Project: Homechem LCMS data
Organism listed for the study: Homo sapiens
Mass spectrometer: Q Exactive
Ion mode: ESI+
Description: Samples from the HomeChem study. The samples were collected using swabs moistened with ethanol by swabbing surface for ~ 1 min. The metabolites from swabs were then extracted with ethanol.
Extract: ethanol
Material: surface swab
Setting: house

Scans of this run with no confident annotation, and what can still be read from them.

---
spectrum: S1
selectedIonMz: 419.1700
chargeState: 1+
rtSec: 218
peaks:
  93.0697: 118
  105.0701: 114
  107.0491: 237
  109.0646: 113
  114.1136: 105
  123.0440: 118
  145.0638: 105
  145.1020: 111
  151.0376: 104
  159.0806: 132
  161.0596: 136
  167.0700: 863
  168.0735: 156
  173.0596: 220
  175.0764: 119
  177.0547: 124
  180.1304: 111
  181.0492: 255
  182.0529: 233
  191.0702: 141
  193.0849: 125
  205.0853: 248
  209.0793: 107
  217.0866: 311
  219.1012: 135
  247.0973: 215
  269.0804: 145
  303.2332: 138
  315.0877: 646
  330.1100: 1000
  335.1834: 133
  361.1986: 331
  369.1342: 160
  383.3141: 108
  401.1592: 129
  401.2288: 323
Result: [M+H]+ of C22H26O8; best candidate, uncertain: syringaresinol, COc1cc(C2OCC3C(c4cc(OC)c(O)c(OC)c4)OCC23)cc(OC)c1O. Confidence 0.53.
Peak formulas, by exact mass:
93.0697: C7H9+
105.0701: C8H9+
107.0491: C7H7O+
109.0646: C7H9O+
123.0440: C7H7O2+
145.0638: C10H9O+
145.1020: C11H13+
159.0806: C11H11O+
161.0596: C10H9O2+
167.0700: C9H11O3+
173.0596: C11H9O2+
177.0547: C10H9O3+
181.0492: C9H9O4+
191.0702: C11H11O3+
205.0853: C12H13O3+
217.0866: C13H13O3+
219.1012: C13H15O3+
247.0973: C14H15O4+ (loss of C8H12O4)
269.0804: C16H13O4+ (loss of C6H14O4)
330.1100: C18H18O6+•
369.1342: C21H21O6+ (loss of CH6O2)
401.1592: C22H25O7+ (loss of H2O)
Chance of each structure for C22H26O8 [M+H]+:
syringaresinol, COc1cc(C2OCC3C(c4cc(OC)c(O)c(OC)c4)OCC23)cc(OC)c1O 0.53
not listed 0.47

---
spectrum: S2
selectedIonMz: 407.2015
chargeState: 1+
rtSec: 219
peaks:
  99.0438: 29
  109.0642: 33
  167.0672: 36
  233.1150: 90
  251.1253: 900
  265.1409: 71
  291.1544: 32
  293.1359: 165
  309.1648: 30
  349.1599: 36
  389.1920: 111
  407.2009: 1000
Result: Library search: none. No confident formula. Losses from the precursor: H2O to 389.1920.

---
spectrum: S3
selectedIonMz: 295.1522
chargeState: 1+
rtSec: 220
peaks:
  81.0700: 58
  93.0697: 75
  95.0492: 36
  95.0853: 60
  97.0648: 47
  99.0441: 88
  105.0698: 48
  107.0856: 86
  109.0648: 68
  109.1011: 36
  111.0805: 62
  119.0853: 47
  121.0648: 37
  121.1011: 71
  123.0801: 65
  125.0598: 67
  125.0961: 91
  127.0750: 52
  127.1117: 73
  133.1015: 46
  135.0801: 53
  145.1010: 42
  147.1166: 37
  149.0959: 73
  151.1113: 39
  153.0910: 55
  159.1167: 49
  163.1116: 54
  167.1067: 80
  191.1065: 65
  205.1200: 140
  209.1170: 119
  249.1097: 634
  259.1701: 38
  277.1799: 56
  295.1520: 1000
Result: Ion formula probably C14H24NaO5+. This ion alone may not settle the call. Confidence 0.75.
Peak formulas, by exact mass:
81.0700: C6H9+
93.0697: C7H9+
95.0492: C6H7O+
95.0853: C7H11+
97.0648: C6H9O+ (loss of C8H15NaO4)
99.0441: C5H7O2+ (loss of C9H17NaO3)
105.0698: C8H9+ (loss of C6H15NaO5)
107.0856: C8H11+ (loss of C6H13NaO5)
109.0648: C7H9O+ (loss of C7H15NaO4)
109.1011: C8H13+ (loss of C6H11NaO5)
111.0805: C7H11O+ (loss of C7H13NaO4)
119.0853: C9H11+ (loss of C5H13NaO5)
121.0648: C8H9O+ (loss of C6H15NaO4)
121.1011: C9H13+ (loss of C5H11NaO5)
123.0801: C8H11O+ (loss of C6H13NaO4)
125.0598: C7H9O2+ (loss of C7H15NaO3)
125.0961: C8H13O+ (loss of C6H11NaO4)
127.0750: C7H11O2+ (loss of C7H13NaO3)
127.1117: C8H15O+ (loss of C6H9NaO4)
133.1015: C10H13+ (loss of C4H11NaO5)
135.0801: C9H11O+ (loss of C5H13NaO4)
145.1010: C11H13+ (loss of C3H11NaO5)
147.1166: C11H15+ (loss of C3H9NaO5)
149.0959: C10H13O+ (loss of C4H11NaO4)
151.1113: C10H15O+ (loss of C4H9NaO4)
153.0910: C9H13O2+ (loss of C5H11NaO3)
159.1167: C12H15+ (loss of C2H9NaO5)
163.1116: C11H15O+ (loss of C3H9NaO4)
167.1067: C10H15O2+ (loss of C4H9NaO3)
191.1065: C12H15O2+ (loss of C2H9NaO3)
205.1200: C11H18NaO2+ (loss of C3H6O3)
209.1170: C12H17O3+ (loss of C2H7NaO2)
249.1097: C12H18NaO4+ (loss of C2H6O)
295.1520: C14H24NaO5+ precursor

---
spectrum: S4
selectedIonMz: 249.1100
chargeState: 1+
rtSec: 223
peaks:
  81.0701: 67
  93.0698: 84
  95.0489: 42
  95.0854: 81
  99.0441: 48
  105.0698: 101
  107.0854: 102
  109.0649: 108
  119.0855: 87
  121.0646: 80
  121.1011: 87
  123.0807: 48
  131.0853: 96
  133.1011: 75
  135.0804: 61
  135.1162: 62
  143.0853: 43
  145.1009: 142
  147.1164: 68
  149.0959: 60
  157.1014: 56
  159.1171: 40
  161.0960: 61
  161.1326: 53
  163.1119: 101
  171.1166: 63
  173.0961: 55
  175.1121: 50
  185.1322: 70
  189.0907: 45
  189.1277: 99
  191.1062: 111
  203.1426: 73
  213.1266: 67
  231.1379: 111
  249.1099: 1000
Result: Ion C12H18NaO4+, likely [M+Na]+ of C12H18O4; structure open. This ion alone may not settle the call. Confidence 0.89.
Peak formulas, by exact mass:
81.0701: C6H9+ (loss of C6H9NaO4)
93.0698: C7H9+ (loss of C5H9NaO4)
95.0489: C6H7O+ (loss of C6H11NaO3)
95.0854: C7H11+ (loss of C5H7NaO4)
99.0441: C5H7O2+ (loss of C7H11NaO2)
105.0698: C8H9+ (loss of C4H9NaO4)
107.0854: C8H11+ (loss of C4H7NaO4)
109.0649: C7H9O+ (loss of C5H9NaO3)
119.0855: C9H11+ (loss of C3H7NaO4)
121.0646: C8H9O+ (loss of C4H9NaO3)
121.1011: C9H13+ (loss of C3H5NaO4)
123.0807: C8H11O+ (loss of C4H7NaO3)
131.0853: C10H11+ (loss of C2H7NaO4)
133.1011: C10H13+ (loss of C2H5NaO4)
135.0804: C9H11O+ (loss of C3H7NaO3)
135.1162: C10H15+ (loss of C2H3NaO4)
143.0853: C11H11+ (loss of CH7NaO4)
145.1009: C11H13+ (loss of CH5NaO4)
147.1164: C11H15+ (loss of CH3NaO4)
149.0959: C10H13O+ (loss of C2H5NaO3)
157.1014: C12H13+ (loss of H5NaO4)
161.0960: C11H13O+ (loss of CH5NaO3)
163.1119: C11H15O+ (loss of CH3NaO3)
173.0961: C12H13O+ (loss of H5NaO3)
175.1121: C12H15O+ (loss of H3NaO3)
189.0907: C12H13O2+ (loss of H5NaO2)
191.1062: C12H15O2+ (loss of H3NaO2)
249.1099: C12H18NaO4+ precursor

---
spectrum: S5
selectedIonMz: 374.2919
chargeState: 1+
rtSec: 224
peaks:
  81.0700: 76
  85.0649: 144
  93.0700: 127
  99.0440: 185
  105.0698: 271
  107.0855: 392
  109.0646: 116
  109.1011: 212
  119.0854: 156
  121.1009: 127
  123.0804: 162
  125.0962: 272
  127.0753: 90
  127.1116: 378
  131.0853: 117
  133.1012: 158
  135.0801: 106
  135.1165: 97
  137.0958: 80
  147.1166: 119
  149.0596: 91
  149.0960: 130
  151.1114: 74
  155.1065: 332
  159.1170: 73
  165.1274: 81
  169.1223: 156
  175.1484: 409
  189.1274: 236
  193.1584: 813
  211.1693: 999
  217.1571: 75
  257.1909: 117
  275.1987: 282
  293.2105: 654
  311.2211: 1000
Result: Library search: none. No confident formula. Small ions: 169.1223 C10H17O2+, 165.1274 C11H17O+, 159.1170 C12H15+, 155.1065 C9H15O2+, 151.1114 C10H15O+, 149.0960 C10H13O+, 147.1166 C11H15+, 137.0958 C9H13O+, 135.1165 C10H15+, 135.0801 C9H11O+, 133.1012 C10H13+, 131.0853 C10H11+, 127.1116 C8H15O+, 127.0753 C7H11O2+, 125.0962 C8H13O+, 123.0804 C8H11O+, 121.1009 C9H13+, 119.0854 C9H11+, 109.1011 C8H13+, 109.0646 C7H9O+, 107.0855 C8H11+, 105.0698 C8H9+, 99.0440 C5H7O2+, 93.0700 C7H9+, 85.0649 C5H9O+, 81.0700 C6H9+.

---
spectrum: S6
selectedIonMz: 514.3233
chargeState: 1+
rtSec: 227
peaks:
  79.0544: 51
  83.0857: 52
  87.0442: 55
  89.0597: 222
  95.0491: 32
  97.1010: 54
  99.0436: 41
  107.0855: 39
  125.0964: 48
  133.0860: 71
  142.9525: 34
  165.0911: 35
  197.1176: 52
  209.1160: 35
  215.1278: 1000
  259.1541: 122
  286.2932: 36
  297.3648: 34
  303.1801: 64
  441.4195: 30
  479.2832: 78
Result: Ion C23H48NO11+, likely [M+NH4]+ of C23H44O11; structure open. Confidence 0.78.
Peak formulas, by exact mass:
79.0544: C6H7+
83.0857: C6H11+
87.0442: C4H7O2+
89.0597: C4H9O2+
97.1010: C7H13+
99.0436: C5H7O2+
125.0964: C8H13O+
133.0860: C6H13O3+
197.1176: C11H17O3+
215.1278: C11H19O4+
259.1541: C13H23O5+
479.2832: C23H43O10+ (loss of H2O + NH3)

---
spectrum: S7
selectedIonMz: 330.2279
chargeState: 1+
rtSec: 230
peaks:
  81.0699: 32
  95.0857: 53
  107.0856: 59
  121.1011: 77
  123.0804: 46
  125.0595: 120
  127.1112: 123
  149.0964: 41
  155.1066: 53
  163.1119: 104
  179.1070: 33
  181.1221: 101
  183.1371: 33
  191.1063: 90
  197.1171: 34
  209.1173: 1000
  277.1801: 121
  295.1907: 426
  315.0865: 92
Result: Ion C17H32NO5+, likely [M+NH4]+ of C17H28O5; structure open. Some main peaks are unassigned, so the spectrum may be mixed.

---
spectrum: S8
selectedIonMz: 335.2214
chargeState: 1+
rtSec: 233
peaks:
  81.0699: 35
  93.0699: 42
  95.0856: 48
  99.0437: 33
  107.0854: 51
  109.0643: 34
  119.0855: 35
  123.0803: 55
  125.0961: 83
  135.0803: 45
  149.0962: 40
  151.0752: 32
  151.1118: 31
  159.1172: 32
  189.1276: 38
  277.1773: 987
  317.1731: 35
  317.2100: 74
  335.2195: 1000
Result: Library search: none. No confident formula. Small ions: 125.0961 C8H13O+, 123.0803 C8H11O+, 107.0854 C8H11+.

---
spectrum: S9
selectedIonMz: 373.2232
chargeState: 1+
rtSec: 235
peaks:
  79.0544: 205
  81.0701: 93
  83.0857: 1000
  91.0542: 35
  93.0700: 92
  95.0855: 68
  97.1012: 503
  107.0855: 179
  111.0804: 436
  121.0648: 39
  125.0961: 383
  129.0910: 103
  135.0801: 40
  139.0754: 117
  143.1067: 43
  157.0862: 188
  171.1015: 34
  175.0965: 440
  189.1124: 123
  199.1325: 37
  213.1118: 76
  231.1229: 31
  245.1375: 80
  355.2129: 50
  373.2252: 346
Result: Ion formula probably C19H33O7+. This scan alone may not settle the call. Confidence 0.83.
Peak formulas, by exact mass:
79.0544: C6H7+
81.0701: C6H9+
83.0857: C6H11+
93.0700: C7H9+
95.0855: C7H11+
97.1012: C7H13+
107.0855: C8H11+
111.0804: C7H11O+
125.0961: C8H13O+
129.0910: C7H13O2+
139.0754: C8H11O2+
143.1067: C8H15O2+
157.0862: C8H13O3+
175.0965: C8H15O4+ (loss of C11H18O3)
189.1124: C9H17O4+ (loss of C10H16O3)
213.1118: C11H17O4+ (loss of C8H16O3)
245.1375: C12H21O5+ (loss of C7H12O2)
373.2252: C19H33O7+ precursor

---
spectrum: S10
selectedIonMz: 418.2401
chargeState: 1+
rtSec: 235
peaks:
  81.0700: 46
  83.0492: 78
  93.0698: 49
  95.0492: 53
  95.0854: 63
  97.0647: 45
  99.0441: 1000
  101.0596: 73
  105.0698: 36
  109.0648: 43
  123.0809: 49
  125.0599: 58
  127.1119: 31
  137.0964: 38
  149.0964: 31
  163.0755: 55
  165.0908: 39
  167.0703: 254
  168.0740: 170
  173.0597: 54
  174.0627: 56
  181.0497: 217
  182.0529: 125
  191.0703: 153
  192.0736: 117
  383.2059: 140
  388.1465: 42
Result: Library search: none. No confident formula. Small ions: 125.0599 C7H9O2+, 101.0596 C5H9O2+, 99.0441 C5H7O2+, 95.0854 C7H11+, 95.0492 C6H7O+, 83.0492 C5H7O+.

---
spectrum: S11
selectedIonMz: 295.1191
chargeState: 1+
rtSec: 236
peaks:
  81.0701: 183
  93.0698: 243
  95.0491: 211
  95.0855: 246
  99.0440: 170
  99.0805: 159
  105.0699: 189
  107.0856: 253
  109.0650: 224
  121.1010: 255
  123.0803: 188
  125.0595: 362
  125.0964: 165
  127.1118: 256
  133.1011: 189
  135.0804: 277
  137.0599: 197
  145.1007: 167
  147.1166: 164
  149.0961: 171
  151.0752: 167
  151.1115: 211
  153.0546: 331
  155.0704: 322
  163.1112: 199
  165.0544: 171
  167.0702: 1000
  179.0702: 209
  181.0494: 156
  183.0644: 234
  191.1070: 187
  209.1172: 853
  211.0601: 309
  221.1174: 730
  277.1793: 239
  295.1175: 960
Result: Ion formula probably C15H19O6+. Confidence 0.79.
Peak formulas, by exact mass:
81.0701: C6H9+
93.0698: C7H9+
95.0491: C6H7O+
95.0855: C7H11+
99.0440: C5H7O2+ (loss of C10H12O4)
99.0805: C6H11O+ (loss of C9H8O5)
105.0699: C8H9+ (loss of C7H10O6)
107.0856: C8H11+ (loss of C7H8O6)
109.0650: C7H9O+ (loss of C8H10O5)
121.1010: C9H13+ (loss of C6H6O6)
123.0803: C8H11O+ (loss of C7H8O5)
125.0595: C7H9O2+ (loss of C8H10O4)
125.0964: C8H13O+ (loss of C7H6O5)
127.1118: C8H15O+ (loss of C7H4O5)
133.1011: C10H13+ (loss of C5H6O6)
135.0804: C9H11O+ (loss of C6H8O5)
137.0599: C8H9O2+ (loss of C7H10O4)
145.1007: C11H13+ (loss of C4H6O6)
147.1166: C11H15+ (loss of C4H4O6)
149.0961: C10H13O+ (loss of C5H6O5)
151.0752: C9H11O2+ (loss of C6H8O4)
151.1115: C10H15O+ (loss of C5H4O5)
153.0546: C8H9O3+ (loss of C7H10O3)
155.0704: C8H11O3+ (loss of C7H8O3)
163.1112: C11H15O+ (loss of C4H4O5)
165.0544: C9H9O3+ (loss of C6H10O3)
167.0702: C9H11O3+ (loss of C6H8O3)
179.0702: C10H11O3+ (loss of C5H8O3)
181.0494: C9H9O4+ (loss of C6H10O2)
183.0644: C9H11O4+ (loss of C6H8O2)
191.1070: C12H15O2+ (loss of C3H4O4)
209.1172: C12H17O3+ (loss of C3H2O3)
211.0601: C10H11O5+ (loss of C5H8O)
221.1174: C13H17O3+ (loss of C2H2O3)
295.1175: C15H19O6+ precursor
Chance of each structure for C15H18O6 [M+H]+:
Tutin, C=C(C)C1C2OC(=O)C1C1(O)C3OC3C3(CO3)C1(C)C2O 0.12
Corianin, C=C(C)C1C2OC(=O)C1C1(O)C3OC3C3(O)COC2C31C 0.04
not listed 0.84

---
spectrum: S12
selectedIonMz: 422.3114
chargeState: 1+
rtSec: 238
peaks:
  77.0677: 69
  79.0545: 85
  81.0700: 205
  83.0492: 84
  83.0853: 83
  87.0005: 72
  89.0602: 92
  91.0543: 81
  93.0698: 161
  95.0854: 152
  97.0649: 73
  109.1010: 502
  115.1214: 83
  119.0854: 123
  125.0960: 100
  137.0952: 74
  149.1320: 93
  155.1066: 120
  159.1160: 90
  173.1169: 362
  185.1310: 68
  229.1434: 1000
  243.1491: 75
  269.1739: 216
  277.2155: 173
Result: Tentatively the lipid MG 18:1;O3 (C21H40O7, [M+NH4]+). Confidence 0.67.
Peak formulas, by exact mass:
79.0545: C6H7+
81.0700: C6H9+
83.0492: C5H7O+
83.0853: C6H11+
89.0602: C4H9O2+
91.0543: C7H7+
93.0698: C7H9+
95.0854: C7H11+
97.0649: C6H9O+
109.1010: C8H13+
119.0854: C9H11+
125.0960: C8H13O+
137.0952: C9H13O+
149.1320: C11H17+
155.1066: C9H15O2+
159.1160: C12H15+
173.1169: C9H17O3+
229.1434: C12H21O4+ (loss of C9H23NO3)
277.2155: C18H29O2+ (loss of C3H15NO5)

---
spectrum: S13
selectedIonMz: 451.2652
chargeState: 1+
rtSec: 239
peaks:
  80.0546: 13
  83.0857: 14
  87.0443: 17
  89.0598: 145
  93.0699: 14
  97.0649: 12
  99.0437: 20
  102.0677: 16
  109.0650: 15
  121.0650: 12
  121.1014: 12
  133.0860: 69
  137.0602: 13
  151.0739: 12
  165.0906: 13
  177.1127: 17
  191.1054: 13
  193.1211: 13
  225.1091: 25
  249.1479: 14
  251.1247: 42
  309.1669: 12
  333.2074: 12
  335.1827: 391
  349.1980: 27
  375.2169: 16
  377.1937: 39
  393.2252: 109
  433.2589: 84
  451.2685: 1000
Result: Ion formula probably C23H40NaO7+. Confidence 0.59.
Peak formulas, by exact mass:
87.0443: C4H7O2+
89.0598: C4H9O2+
99.0437: C5H7O2+
133.0860: C6H13O3+
177.1127: C8H17O4+
225.1091: C10H18NaO4+
251.1247: C12H20NaO4+
335.1827: C17H28NaO5+ (loss of C6H12O2)
349.1980: C18H30NaO5+ (loss of C5H10O2)
377.1937: C19H30NaO6+ (loss of C4H10O)
393.2252: C20H34NaO6+ (loss of C3H6O)
451.2685: C23H40NaO7+ precursor

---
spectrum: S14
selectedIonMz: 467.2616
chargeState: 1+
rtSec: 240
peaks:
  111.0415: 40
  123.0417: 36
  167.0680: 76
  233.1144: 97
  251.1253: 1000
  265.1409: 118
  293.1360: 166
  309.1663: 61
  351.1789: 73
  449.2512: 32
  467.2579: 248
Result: Ion formula probably C23H40NaO8+. Confidence 0.70.
Peak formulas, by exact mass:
111.0415: C4H8NaO2+
167.0680: C7H12NaO3+
233.1144: C12H18NaO3+
251.1253: C12H20NaO4+
265.1409: C13H22NaO4+
293.1360: C14H22NaO5+ (loss of C9H18O3)
309.1663: C15H26NaO5+ (loss of C8H14O3)
351.1789: C17H28NaO6+ (loss of C6H12O2)
467.2579: C23H40NaO8+ precursor

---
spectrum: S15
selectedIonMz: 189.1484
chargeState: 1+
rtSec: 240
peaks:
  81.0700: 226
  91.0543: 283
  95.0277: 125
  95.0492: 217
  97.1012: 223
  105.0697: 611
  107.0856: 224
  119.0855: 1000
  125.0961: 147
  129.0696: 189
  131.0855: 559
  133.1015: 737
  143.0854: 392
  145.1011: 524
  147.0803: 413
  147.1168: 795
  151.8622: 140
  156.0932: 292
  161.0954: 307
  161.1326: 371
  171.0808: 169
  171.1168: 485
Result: Ion C10H21O3+, likely [M+H]+ of C10H20O3; structure open.

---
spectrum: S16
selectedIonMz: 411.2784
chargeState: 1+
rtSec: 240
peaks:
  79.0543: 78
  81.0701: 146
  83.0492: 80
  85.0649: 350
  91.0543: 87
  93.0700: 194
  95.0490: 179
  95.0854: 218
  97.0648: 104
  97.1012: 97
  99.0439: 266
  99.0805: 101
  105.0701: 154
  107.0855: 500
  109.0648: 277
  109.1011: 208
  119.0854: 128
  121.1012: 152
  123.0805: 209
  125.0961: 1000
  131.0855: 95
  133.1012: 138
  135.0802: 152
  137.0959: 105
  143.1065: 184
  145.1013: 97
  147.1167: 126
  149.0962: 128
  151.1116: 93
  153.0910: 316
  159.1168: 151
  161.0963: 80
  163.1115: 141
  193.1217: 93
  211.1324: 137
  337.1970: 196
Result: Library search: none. No confident formula. Small ions: 163.1115 C11H15O+, 159.1168 C12H15+, 151.1116 C10H15O+, 149.0962 C10H13O+, 147.1167 C11H15+, 145.1013 C11H13+, 143.1065 C8H15O2+, 137.0959 C9H13O+, 135.0802 C9H11O+, 133.1012 C10H13+, 131.0855 C10H11+, 125.0961 C8H13O+, 123.0805 C8H11O+, 121.1012 C9H13+, 119.0854 C9H11+, 109.1011 C8H13+, 109.0648 C7H9O+, 107.0855 C8H11+, 105.0701 C8H9+, 99.0805 C6H11O+, 99.0439 C5H7O2+, 97.1012 C7H13+, 97.0648 C6H9O+, 95.0854 C7H11+, 95.0490 C6H7O+, 93.0700 C7H9+, 91.0543 C7H7+, 85.0649 C5H9O+, 83.0492 C5H7O+, 81.0701 C6H9+, 79.0543 C6H7+.
